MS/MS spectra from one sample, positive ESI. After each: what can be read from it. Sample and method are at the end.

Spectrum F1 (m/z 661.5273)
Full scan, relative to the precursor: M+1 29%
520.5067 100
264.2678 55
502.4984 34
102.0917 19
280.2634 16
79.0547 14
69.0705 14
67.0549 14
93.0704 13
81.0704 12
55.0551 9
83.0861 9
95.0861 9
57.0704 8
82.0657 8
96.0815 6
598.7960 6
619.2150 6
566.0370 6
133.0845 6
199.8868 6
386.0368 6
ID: Fragments with one fitting formula: 93.0704 C7H9+, 81.0704 C6H9+, 79.0547 C6H7+, 69.0705 C5H9+, 67.0549 C5H7+. It comes off at 400 s. Collision energy 40.

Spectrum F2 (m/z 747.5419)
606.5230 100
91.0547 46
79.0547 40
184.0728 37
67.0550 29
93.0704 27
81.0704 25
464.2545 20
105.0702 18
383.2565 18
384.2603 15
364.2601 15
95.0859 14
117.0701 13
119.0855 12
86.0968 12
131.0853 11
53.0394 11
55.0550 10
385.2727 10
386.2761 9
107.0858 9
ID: Losses from the precursor: C2H8NO4P to 606.5230. Fragments with one fitting formula: 93.0704 C7H9+, 91.0547 C7H7+, 81.0704 C6H9+, 79.0547 C6H7+, 67.0550 C5H7+. Possible markers: 91.0547 (benzyl or tropylium). Candidate ion formulas, none certain: C43H76N2O6P+ (100% of fragment height). The spectrum may be mixed. It comes off at 398 s. Collision energy 40.

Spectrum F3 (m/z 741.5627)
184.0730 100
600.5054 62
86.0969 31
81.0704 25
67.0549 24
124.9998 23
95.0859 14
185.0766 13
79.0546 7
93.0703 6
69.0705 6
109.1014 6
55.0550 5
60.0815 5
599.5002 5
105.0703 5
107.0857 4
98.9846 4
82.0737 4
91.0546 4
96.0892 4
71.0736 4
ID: Probably PC O-34:4, C42H78NO7P, as [M+H]+. The selected precursor is its M+1 isotope peak. The spectrum may be mixed. It comes off at 374 s. Collision energy 40.

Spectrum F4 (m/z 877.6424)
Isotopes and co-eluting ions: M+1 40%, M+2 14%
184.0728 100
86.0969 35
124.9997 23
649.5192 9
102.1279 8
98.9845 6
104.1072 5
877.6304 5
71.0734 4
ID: Fragments with one fitting formula: 104.1072 C5H14NO+, 102.1279 C6H16N+, 86.0969 C5H12N+. It comes off at 373 s. Collision energy 40.

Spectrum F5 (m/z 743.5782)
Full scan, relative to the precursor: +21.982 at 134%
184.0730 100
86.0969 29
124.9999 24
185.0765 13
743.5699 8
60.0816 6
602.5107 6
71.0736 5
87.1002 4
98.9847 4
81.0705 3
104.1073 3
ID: Probably PC O-34:3, C42H80NO7P, as [M+H]+. The selected precursor is its M+1 isotope peak. It comes off at 389 s. Collision energy 40.

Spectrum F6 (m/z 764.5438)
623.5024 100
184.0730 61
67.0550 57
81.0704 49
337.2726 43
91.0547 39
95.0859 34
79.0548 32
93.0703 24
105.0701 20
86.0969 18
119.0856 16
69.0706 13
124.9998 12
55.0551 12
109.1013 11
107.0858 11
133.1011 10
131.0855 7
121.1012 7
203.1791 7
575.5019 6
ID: Tentative composition C40H79NO10P+. The spectrum may be mixed. It comes off at 361 s. Collision energy 40.

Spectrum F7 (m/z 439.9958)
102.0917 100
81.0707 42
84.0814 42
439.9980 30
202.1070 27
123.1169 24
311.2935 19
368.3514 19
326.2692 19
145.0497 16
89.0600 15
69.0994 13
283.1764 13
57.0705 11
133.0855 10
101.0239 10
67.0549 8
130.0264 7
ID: Fragments with one fitting formula: 123.1169 C9H15+, 89.0600 C4H9O2+, 84.0814 C5H10N+, 81.0707 C6H9+, 57.0705 C4H9+. Possible markers: 84.0814 (lysine or pipecolate immonium). It comes off at 393 s. Collision energy 40.

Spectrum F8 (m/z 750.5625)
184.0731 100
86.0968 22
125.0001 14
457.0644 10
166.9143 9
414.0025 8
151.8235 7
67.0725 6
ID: Ion formula C40H81NO9P+; adduct and structure open. It comes off at 382 s. Collision energy 40.

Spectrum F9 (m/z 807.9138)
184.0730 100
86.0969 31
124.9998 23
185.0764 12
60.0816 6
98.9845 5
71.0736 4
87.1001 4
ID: Fragments with one fitting formula: 86.0969 C5H12N+, 60.0816 C3H10N+. The spectrum may be mixed. It comes off at 384 s. Collision energy 40.

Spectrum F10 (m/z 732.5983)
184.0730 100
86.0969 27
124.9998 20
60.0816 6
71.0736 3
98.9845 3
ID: Fragments with one fitting formula: 86.0969 C5H12N+, 60.0816 C3H10N+. The spectrum may be mixed. It comes off at 396 s. Collision energy 40.

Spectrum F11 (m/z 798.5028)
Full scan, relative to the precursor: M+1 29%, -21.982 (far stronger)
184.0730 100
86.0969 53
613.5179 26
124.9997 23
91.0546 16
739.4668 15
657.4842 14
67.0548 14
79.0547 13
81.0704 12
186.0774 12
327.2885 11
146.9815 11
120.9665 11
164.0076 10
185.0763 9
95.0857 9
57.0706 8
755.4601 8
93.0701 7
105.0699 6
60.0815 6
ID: Losses from the precursor: C2H8NO4P to 657.4842. Tentative composition C44H74NNaO8P+. Another ion of the same compound would help confirm this. It comes off at 373 s. Collision energy 40.

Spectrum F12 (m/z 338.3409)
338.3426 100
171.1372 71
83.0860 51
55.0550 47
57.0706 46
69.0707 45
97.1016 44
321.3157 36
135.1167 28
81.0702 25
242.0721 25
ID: Losses from the precursor: NH3 to 321.3157. Ion formula C22H44NO+; adduct and structure open. It comes off at 399 s. Collision energy 40.

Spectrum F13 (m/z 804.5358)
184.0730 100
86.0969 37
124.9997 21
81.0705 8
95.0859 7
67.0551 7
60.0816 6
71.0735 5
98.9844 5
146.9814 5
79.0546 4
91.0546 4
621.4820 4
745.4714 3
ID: Fragments with one fitting formula: 95.0859 C7H11+, 86.0969 C5H12N+, 81.0705 C6H9+, 67.0551 C5H7+, 60.0816 C3H10N+. The spectrum may be mixed. It comes off at 375 s. Collision energy 40.

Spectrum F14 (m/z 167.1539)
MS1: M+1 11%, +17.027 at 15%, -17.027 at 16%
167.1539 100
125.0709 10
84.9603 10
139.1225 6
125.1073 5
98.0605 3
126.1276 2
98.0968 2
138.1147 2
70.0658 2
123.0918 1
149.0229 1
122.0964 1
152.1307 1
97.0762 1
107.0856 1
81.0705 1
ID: Losses from the precursor: C2H4 to 139.1225, C3H6 to 125.1073, C2H7N to 122.0964. Ion formula C10H19N2+; adduct and structure open. It comes off at 372 s. Collision energy 40.

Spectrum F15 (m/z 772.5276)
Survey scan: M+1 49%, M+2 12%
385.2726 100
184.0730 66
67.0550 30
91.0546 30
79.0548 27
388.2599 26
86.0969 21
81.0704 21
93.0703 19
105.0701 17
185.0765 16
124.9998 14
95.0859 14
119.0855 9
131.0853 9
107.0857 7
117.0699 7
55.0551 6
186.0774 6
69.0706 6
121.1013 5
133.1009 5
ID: Likely formula C45H74NO7P ([M+H]+, ion C45H75NO7P+). Likely class: Glycerophospholipids. A better scan would help confirm this. It comes off at 392 s. Collision energy 40.

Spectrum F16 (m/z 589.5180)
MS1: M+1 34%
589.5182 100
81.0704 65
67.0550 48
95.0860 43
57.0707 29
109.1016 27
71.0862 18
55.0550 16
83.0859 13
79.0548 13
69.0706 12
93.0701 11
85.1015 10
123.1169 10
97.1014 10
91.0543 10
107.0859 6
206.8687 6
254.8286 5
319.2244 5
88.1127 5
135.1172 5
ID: Likely formula C38H70O5 ([M+H-H2O]+, ion C38H69O4+). It comes off at 371 s. Collision energy 40.

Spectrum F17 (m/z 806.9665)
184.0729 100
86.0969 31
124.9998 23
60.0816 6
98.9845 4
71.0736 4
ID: Fragments with one fitting formula: 86.0969 C5H12N+, 60.0816 C3H10N+. The spectrum may be mixed. It comes off at 385 s. Collision energy 40.

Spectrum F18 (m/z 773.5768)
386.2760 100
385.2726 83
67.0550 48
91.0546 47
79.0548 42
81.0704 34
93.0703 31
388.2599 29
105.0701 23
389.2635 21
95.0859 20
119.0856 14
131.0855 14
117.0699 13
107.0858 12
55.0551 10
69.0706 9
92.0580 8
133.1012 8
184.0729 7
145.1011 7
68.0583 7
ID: Tentative composition C40H83N2NaO8P+. Another ion of the same compound would help confirm this. The spectrum may be mixed. It comes off at 387 s. Collision energy 40.

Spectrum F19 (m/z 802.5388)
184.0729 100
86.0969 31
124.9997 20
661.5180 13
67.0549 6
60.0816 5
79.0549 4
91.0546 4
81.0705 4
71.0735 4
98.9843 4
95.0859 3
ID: Tentative composition C46H77NO8P+. The spectrum may be mixed. It comes off at 388 s. Collision energy 40.

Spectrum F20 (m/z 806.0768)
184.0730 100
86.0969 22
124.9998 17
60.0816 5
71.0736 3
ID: Fragments with one fitting formula: 86.0969 C5H12N+, 60.0816 C3H10N+. The spectrum may be mixed. It comes off at 384 s. Collision energy 40.

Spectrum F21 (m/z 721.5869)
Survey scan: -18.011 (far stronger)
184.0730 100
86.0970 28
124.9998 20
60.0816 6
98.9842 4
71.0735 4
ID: Fragments with one fitting formula: 86.0970 C5H12N+, 60.0816 C3H10N+. Candidate ion formulas, none certain: C39H82N2O7P+ (100% of fragment height). It comes off at 383 s. Collision energy 40.

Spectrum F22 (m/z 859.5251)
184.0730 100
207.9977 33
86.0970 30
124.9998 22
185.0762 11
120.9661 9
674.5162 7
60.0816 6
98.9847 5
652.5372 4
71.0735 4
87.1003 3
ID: Fragments with one fitting formula: 86.0970 C5H12N+, 60.0816 C3H10N+. The spectrum may be mixed. It comes off at 400 s. Collision energy 40.

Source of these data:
Source: Mus musculus
Instrument: Thermo Q Exactive Plus Orbitrap
Genotype: Fgf21 floxed control (wild type)
Time: 2 weeks post-surgery
Material: heart
Treatment: transverse aortic constriction
Method: positive ion mode, reversed phase C18
Project: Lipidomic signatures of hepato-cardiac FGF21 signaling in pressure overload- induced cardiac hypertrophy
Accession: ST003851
